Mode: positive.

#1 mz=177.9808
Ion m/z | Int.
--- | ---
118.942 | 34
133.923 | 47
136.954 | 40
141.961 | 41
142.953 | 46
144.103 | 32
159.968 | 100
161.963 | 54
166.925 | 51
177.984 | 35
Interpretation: Best ion formula, uncertain: C4H4NO5S+. This ion alone may not settle the call. tR 1.5 min.

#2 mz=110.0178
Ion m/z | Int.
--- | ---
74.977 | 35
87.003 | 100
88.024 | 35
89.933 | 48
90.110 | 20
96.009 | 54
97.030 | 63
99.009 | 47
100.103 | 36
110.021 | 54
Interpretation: Not annotated. tR 1.7 min.

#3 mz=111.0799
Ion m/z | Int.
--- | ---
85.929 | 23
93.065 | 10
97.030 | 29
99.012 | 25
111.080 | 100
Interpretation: Best ion formula, uncertain: C7H11O+. tR 2.9 min.

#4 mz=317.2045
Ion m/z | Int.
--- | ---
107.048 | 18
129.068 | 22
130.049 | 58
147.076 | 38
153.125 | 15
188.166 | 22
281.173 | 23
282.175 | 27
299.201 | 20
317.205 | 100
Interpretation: Best ion formula, uncertain: C15H29N2O5+. This scan alone may not settle the call. Some main peaks are unassigned, so the spectrum may be mixed. tR 3.8 min.

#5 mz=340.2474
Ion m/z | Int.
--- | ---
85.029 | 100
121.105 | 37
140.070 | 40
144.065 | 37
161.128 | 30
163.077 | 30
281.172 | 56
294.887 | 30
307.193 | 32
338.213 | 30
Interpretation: Precursor loses C3H9N to 281.172. Small ions: 85.029 C4H5O2+. Ranked ion formulas (unconfirmed): C19H34NO4+ (score 0.27, explains 40%). tR 4.6 min.

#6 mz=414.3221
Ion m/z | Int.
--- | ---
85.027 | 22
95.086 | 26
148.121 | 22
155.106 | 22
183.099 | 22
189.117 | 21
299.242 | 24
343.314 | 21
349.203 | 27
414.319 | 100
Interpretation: Best ion formula, uncertain: C23H44NO5+. The call may need more than this one scan. Some main peaks are unassigned, so the spectrum may be mixed. tR 4.7 min.

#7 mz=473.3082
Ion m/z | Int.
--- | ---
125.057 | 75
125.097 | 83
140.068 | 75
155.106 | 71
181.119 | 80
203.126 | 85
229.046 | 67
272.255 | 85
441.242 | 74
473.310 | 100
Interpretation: Small ions: 125.097 C8H13O+. tR 4.9 min.

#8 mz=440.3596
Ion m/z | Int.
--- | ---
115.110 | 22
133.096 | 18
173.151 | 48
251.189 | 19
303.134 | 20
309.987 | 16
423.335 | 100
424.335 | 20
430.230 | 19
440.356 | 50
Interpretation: Precursor loses NH3 to 423.335. tR 5.8 min.

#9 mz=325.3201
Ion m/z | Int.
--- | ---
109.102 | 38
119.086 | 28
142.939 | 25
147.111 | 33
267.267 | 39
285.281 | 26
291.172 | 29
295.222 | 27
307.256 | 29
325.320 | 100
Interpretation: Small ions: 119.086 C9H11+, 109.102 C8H13+. tR 6.0 min.

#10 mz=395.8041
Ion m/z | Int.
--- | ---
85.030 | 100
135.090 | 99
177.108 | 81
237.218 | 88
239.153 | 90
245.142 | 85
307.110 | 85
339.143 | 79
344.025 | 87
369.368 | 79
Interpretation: Small ions: 85.030 C4H5O2+. tR 6.1 min.

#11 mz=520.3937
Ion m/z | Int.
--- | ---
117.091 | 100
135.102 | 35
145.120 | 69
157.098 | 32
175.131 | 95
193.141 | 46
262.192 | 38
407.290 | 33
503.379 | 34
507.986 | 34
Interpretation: Small ions: 135.102 C6H15O3+. tR 7.1 min.

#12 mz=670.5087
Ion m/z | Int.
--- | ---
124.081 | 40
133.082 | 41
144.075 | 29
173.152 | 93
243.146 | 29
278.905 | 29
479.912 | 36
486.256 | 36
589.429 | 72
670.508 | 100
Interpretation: Unassigned. tR 7.3 min.

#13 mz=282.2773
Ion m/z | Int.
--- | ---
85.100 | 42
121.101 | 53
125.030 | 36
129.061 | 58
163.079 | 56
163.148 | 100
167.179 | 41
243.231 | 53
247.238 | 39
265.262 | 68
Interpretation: The ion is C18H36NO+. This scan alone may not settle the call. Some main peaks are unassigned, so the spectrum may be mixed. tR 7.4 min.

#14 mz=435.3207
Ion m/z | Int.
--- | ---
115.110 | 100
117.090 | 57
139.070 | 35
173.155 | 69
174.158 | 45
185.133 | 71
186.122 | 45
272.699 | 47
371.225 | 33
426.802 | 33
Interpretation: Small ions: 173.155 C10H21O2+. tR 7.8 min.

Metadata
Organism: Homo sapiens
Instrument: maXis
Run details: time: week 9; treatment: personal products resumed; method: C18 positive ESI, maXis Q-TOF; clinical group: healthy; material: skin swab, Armpit
Data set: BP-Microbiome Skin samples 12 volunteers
